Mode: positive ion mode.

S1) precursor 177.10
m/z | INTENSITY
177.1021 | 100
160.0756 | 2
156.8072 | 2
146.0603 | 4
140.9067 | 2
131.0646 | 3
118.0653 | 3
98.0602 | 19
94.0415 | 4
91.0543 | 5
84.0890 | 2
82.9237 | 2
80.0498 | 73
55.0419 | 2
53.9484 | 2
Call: Small ions: 98.0602 C5H8NO+, 80.0498 C5H6N+. Retention time: 344 s.

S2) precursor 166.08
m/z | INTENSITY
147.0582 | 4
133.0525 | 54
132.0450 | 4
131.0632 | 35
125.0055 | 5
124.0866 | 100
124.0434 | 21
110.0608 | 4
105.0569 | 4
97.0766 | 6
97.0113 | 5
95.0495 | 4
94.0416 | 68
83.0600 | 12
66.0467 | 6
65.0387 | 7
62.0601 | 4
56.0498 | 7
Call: Unknown. Retention time: 372 s.

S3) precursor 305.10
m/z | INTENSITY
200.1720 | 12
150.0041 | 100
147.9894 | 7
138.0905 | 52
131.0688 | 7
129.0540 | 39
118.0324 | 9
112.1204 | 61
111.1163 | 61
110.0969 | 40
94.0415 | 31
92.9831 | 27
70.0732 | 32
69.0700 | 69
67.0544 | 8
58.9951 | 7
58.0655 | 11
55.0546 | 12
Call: Small ions: 110.0969 C7H12N+, 69.0700 C5H9+, 67.0544 C5H7+, 58.0655 C3H8N+, 55.0546 C4H7+. Retention time: 355 s.

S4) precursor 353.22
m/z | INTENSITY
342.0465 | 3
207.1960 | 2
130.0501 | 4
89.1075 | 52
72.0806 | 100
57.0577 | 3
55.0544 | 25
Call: Small ions: 89.1075 C4H13N2+, 72.0806 C4H10N+, 55.0544 C4H7+. Retention time: 355 s.

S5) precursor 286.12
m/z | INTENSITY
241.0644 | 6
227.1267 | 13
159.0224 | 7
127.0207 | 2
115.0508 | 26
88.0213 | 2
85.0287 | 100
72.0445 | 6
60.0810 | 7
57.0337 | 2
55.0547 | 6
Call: Small ions: 85.0287 C4H5O2+, 72.0445 C3H6NO+, 60.0810 C3H10N+, 55.0547 C4H7+. Possible markers: 85.0287 (the acylcarnitine marker). Retention time: 347 s.

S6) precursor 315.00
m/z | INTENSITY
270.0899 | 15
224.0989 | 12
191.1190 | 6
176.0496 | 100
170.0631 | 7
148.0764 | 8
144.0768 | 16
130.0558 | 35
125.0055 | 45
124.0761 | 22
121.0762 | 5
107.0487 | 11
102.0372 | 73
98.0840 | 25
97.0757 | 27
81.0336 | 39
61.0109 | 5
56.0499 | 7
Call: Small ions: 97.0757 C5H9N2+, 81.0336 C5H5O+, 56.0499 C3H6N+. Retention time: 358 s.

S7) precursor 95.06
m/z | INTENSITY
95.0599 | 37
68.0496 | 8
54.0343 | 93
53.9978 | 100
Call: Small ions: 68.0496 C4H6N+, 54.0343 C3H4N+. Retention time: 394 s.

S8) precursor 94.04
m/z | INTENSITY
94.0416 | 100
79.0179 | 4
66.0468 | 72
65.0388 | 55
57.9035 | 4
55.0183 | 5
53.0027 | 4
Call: Small ions: 79.0179 C5H3O+, 65.0388 C5H5+, 55.0183 C3H3O+. Retention time: 353 s.

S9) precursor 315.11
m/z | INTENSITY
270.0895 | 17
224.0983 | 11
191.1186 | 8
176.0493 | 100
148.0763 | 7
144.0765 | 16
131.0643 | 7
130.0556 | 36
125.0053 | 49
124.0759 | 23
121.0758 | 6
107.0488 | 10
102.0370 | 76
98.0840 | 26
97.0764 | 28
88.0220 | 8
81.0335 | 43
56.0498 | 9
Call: Small ions: 144.0765 C5H10N3O2+, 124.0759 C7H10NO+, 121.0758 C7H9N2+, 107.0488 C7H7O+, 97.0764 C5H9N2+, 81.0335 C5H5O+, 56.0498 C3H6N+. Retention time: 392 s.

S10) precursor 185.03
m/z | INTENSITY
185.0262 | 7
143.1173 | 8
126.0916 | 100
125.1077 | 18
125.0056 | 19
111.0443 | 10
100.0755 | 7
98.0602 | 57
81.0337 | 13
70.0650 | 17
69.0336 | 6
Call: Unknown. Retention time: 362 s.

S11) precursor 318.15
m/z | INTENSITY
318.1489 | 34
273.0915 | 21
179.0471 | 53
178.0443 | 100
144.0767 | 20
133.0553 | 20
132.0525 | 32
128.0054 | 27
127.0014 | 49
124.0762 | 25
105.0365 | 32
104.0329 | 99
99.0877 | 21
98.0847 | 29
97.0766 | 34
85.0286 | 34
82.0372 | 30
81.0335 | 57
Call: Small ions: 144.0767 C5H10N3O2+, 85.0286 C4H5O2+, 81.0335 C5H5O+. Retention time: 349 s.

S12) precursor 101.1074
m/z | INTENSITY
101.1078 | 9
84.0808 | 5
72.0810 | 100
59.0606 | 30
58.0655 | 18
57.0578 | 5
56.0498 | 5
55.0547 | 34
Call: Small ions: 72.0810 C4H10N+, 59.0606 C2H7N2+, 58.0655 C3H8N+, 56.0498 C3H6N+. Retention time: 382 s.

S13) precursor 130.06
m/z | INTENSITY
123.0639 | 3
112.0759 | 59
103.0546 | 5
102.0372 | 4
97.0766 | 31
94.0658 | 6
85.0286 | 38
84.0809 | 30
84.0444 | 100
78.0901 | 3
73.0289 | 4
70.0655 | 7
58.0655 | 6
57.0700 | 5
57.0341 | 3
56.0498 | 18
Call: Small ions: 85.0286 C4H5O2+, 84.0444 C4H6NO+, 58.0655 C3H8N+, 56.0498 C3H6N+. Possible markers: 84.0444 (glutamate or glutamine fragment). Retention time: 349 s.

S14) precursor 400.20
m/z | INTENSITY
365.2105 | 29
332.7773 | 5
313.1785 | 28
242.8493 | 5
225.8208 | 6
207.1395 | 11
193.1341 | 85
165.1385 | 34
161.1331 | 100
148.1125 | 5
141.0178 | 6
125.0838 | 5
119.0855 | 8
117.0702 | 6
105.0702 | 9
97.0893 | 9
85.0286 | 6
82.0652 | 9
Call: Small ions: 165.1385 C10H17N2+, 119.0855 C9H11+, 117.0702 C9H9+, 105.0702 C8H9+, 85.0286 C4H5O2+, 82.0652 C5H8N+. Retention time: 345 s.

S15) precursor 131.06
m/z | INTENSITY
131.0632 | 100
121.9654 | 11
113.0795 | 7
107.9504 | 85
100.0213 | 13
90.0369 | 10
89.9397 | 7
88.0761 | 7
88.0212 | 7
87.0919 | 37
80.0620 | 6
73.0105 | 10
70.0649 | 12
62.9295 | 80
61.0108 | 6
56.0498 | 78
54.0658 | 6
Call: Small ions: 56.0498 C3H6N+. Retention time: 393 s.

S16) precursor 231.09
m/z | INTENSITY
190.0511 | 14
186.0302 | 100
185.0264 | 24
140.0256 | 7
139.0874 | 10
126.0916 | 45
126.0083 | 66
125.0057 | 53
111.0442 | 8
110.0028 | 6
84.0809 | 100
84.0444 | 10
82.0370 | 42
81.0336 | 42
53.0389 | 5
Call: Small ions: 126.0916 C7H12NO+, 111.0442 C6H7O2+, 84.0809 C5H10N+, 84.0444 C4H6NO+, 81.0336 C5H5O+. Possible markers: 84.0809 (lysine or pipecolate immonium). Retention time: 352 s.

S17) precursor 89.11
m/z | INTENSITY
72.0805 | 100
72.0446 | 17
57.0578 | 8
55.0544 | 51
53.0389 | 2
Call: No confident match or formula. Retention time: 367 s.

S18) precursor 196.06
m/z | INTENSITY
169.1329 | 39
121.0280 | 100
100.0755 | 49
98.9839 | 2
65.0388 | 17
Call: Small ions: 121.0280 C7H5O2+, 65.0388 C5H5+. Retention time: 418 s.

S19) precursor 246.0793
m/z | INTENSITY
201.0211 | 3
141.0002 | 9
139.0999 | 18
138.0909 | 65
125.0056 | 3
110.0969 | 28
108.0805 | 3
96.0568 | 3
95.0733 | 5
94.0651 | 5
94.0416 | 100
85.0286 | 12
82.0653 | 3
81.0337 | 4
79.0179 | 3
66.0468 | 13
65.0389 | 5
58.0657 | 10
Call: Small ions: 138.0909 C8H12NO+, 85.0286 C4H5O2+, 65.0389 C5H5+. Retention time: 353 s.

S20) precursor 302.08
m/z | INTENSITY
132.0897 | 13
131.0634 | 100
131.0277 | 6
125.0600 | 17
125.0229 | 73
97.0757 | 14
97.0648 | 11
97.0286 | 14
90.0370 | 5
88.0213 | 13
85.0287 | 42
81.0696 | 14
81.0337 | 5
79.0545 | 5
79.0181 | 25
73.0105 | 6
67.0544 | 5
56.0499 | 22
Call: Small ions: 125.0600 C7H9O2+, 125.0229 C6H5O3+, 97.0757 C5H9N2+, 97.0286 C5H5O2+, 85.0287 C4H5O2+, 81.0696 C6H9+, 79.0181 C5H3O+, 56.0499 C3H6N+. Retention time: 353 s.

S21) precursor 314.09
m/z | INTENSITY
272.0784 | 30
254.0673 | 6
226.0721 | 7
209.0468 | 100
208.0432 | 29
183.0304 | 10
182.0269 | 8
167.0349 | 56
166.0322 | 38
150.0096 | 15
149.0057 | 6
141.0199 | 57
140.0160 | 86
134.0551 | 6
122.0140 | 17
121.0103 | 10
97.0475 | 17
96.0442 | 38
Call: Small ions: 96.0442 C5H6NO+. Retention time: 344 s.

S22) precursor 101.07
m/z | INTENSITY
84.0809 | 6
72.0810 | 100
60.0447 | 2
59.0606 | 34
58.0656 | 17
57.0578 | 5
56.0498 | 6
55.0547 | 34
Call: Small ions: 59.0606 C2H7N2+, 58.0656 C3H8N+, 56.0498 C3H6N+. Retention time: 383 s.

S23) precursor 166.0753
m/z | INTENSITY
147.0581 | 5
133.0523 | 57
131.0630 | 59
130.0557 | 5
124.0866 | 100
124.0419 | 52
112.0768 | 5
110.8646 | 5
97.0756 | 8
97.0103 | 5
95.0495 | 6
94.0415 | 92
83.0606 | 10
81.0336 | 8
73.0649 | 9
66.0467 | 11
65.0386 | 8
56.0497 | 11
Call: Small ions: 95.0495 C6H7O+, 73.0649 C4H9O+, 56.0497 C3H6N+. Retention time: 354 s.

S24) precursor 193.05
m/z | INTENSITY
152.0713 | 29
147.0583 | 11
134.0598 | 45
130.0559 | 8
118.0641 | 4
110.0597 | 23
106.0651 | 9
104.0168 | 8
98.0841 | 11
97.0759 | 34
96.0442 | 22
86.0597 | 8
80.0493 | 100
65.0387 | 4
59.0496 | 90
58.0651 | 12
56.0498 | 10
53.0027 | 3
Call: Small ions: 86.0597 C4H8NO+, 58.0651 C3H8N+, 56.0498 C3H6N+. Retention time: 380 s.

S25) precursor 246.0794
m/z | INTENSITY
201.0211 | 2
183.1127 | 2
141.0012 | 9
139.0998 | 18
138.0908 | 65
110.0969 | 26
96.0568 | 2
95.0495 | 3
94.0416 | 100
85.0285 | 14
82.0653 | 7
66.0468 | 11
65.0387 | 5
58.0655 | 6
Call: Small ions: 85.0285 C4H5O2+, 82.0653 C5H8N+, 58.0655 C3H8N+. Retention time: 402 s.

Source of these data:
Organism: Homo sapiens
Instrument: Q Exactive
Preparation in this study: Urine (5 uL) extracted in chloroform/methanol/water (1:3:1) at 4 C, centrifuged; pHILIC (ZIC-pHILIC) LC, Q Exactive Orbitrap, positive mode Top5/Top10 MS/MS.
Extract: chloroform/methanol/water (1:3:1)
Method: pHILIC, Q Exactive, positive mode MS/MS
Smoking: ExSmoker
Material: urine
Clinical group: resistant hypertension patients
Study: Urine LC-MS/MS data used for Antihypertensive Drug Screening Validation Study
